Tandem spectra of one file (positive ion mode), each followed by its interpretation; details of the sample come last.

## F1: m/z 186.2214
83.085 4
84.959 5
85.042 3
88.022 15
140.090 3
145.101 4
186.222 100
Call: Best ion formula, uncertain: C12H28N+. Observed at 3.9 min.

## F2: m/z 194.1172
58.065 22 C3H8N+
71.952 15
107.049 3
111.968 3
112.978 3
121.101 2
125.101 1
130.989 6
132.109 2
135.044 70 C8H7O2+
135.117 1
137.096 2
180.907 1
194.117 100 C11H16NO2+ (precursor)
Call: C11H16NO2+; most likely C11H16NO2 as [M]+. No structure assigned. Estimated probability 0.80. Observed at 4.0 min.
Candidates for C11H16NO2 [M]+, with the chance of each: (4-carboxyphenyl)methyl-trimethylazanium, C[N+](C)(C)Cc1ccc(C(=O)O)cc1 (0.48); (3-carboxyphenyl)methyl-trimethylazanium, C[N+](C)(C)Cc1cccc(C(=O)O)c1 (0.03); not listed (0.49)

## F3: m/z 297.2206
81.070 3 C6H9+
84.960 3
85.065 15 C5H9O+
89.125 3
91.055 3 C7H7+
107.085 4 C8H11+
145.101 4 C11H13+
157.101 13 C12H13+
171.117 15 C13H15+
183.117 4 C14H15+
185.133 9 C14H17+
215.143 6 C15H19O+
223.148 5 C17H19+
232.928 15
241.159 4 C17H21O+
250.938 6
251.179 3 C19H23+
279.211 23 C21H27+
297.220 100 C21H29O+ (precursor)
Call: The ion is C21H29O+. This scan alone may not settle the call. Estimated probability 0.98. Observed at 4.0 min.
Candidates, with the chance of each: Alfaxalone, CC(=O)C1CCC2C3CCC4CC(O)CCC4(C)C3C(=O)CC12C as [M+H-2H2O]+ (0.30); CC=C1CCC2C3CC=C4CC(O)CCC4(C)C3C(=O)CC12C as [M+H-H2O]+ (0.16); C=CC1C=C2CC(O)CCC2(C)C2CCC3(C)C(=O)CCC3C12 as [M+H-H2O]+ (0.07); 16-Dehydropregnenolone, CC(=O)C1=CCC2C3CC=C4CC(O)CCC4(C)C3CCC12C as [M+H-H2O]+ (0.04); not listed (0.43)

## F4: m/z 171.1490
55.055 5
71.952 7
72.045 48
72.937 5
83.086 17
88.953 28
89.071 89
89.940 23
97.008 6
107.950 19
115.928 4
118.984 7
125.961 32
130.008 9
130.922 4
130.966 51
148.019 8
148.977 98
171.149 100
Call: Best ion formula, uncertain: C9H19N2O+. Observed at 4.0 min.

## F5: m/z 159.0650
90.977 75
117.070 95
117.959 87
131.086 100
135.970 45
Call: Best ion formula, uncertain: C7H11O4+. This scan alone may not settle the call. Observed at 4.1 min.

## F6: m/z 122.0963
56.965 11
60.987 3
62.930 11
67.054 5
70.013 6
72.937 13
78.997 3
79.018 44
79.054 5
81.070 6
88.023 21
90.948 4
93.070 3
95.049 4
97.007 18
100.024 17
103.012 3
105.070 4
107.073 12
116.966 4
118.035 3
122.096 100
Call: C8H12N+; most likely C8H11N as [M+H]+. No structure assigned. Observed at 4.1 min.

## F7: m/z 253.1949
68.071 5
81.882 5
102.865 6
141.070 6 C11H9+
155.085 11 C12H11+
190.778 6
193.875 6
197.132 12 C15H17+
225.163 8 C17H21+
253.195 100 C19H25+ (precursor)
Call: Best ion formula, uncertain: C19H25+. Estimated probability 0.72. Observed at 4.1 min.

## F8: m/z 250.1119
54.996 4
60.045 4
69.070 19 C5H9+
130.852 4
153.840 5
182.049 100 C6H8N5S+
203.940 4
250.112 59 C11H16N5S+ (precursor)
Call: Best ion formula, uncertain: C11H16N5S+. Estimated probability 0.50. Observed at 4.2 min.
Candidates for C11H15N5S [M+H]+, with the chance of each: N-(3-methylbut-2-enyl)-2-methylsulfanyl-7H-purin-6-amine, CSc1nc(NCC=C(C)C)c2[nH]cnc2n1 (0.22); not listed (0.78)

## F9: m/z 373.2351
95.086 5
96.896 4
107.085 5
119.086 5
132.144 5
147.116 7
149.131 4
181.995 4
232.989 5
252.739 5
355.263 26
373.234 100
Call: Best ion formula, uncertain: C21H34NaO4+. This scan alone may not settle the call. Observed at 4.2 min.

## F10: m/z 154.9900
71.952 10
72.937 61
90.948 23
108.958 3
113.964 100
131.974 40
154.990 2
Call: Reads as inorganic or metal-containing ion. Estimated probability 0.80. Observed at 4.3 min.

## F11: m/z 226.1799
55.055 7 C4H7+
67.055 12 C5H7+
83.086 12 C6H11+
90.977 50
95.085 11 C7H11+
97.101 12 C7H13+
121.101 8 C9H13+
136.100 6
147.164 7
158.126 8
163.148 11 C12H19+
165.853 7
180.175 42 C12H22N+
208.170 9 C13H22NO+
226.180 100 C13H24NO2+ (precursor)
Call: C13H24NO2+; most likely C13H23NO2 as [M+H]+. No structure assigned. Estimated probability 0.73. Observed at 4.3 min.

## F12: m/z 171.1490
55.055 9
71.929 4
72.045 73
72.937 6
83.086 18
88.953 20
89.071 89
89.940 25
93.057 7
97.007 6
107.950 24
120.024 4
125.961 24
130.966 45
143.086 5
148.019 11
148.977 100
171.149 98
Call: Best ion formula, uncertain: C9H19N2O+. Observed at 4.4 min.

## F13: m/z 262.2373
56.050 4 C3H6N+
58.066 4 C3H8N+
64.978 3
74.060 6 C3H8NO+
74.898 2
88.076 4 C4H10NO+
122.081 3 C4H12NO3+
199.065 3
214.216 44 C13H28NO+
217.075 3
262.237 100 C14H32NO3+ (precursor)
Call: [M+H]+ of C14H31NO3; a weak lead is N,N-bis(2-hydroxyethyl)decan-1-amine oxide, CCCCCCCCCC[N+]([O-])(CCO)CCO or something close to it. Estimated probability 0.63. Observed at 4.4 min.
Candidates for C14H31NO3 [M+H]+, with the chance of each: N,N-bis(2-hydroxyethyl)decan-1-amine oxide, CCCCCCCCCC[N+]([O-])(CCO)CCO (0.63); not listed (0.37)

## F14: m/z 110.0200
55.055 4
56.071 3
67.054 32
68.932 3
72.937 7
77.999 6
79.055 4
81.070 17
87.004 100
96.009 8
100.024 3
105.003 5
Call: No annotation. Observed at 4.5 min.

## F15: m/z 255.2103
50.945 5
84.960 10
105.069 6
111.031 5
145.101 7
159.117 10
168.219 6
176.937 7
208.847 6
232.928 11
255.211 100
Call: The ion is C19H27+. This scan alone may not settle the call. Observed at 4.5 min.

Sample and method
Source: Rattus norvegicus
Instrument: Q Exactive
Extract: 50% MeOH
Setting: site MI
Method: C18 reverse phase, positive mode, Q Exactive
Material: cecum
Title: CMI - SEED - Cecum Metabolomics
Accession: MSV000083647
